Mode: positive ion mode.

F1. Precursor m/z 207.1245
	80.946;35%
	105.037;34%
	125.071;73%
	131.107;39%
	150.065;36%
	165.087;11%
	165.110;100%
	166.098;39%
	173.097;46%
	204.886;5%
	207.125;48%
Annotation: Tentative composition C10H15N4O+. Another ion of the same compound would help confirm this. It comes off at 480 s.

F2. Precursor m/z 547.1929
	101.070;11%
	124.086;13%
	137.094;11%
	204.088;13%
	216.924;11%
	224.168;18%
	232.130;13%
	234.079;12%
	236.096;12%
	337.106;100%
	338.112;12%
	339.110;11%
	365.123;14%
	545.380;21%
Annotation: Low-mass fragments fit 124.086 C6H10N3+. It comes off at 590 s.

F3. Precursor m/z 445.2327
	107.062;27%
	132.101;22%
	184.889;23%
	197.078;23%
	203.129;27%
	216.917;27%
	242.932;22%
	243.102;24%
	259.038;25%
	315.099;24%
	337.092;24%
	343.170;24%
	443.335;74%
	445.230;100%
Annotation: Tentative composition C20H39NaO7P+. This spectrum alone may not be enough to confirm it. It comes off at 592 s.

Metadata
Organism: Homo sapiens
Instrument: maXis
Preparation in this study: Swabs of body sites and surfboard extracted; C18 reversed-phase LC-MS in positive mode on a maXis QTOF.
Material: skin swab: Naval
Method: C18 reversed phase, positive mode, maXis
Dataset: Surferbiome Ireland
Repository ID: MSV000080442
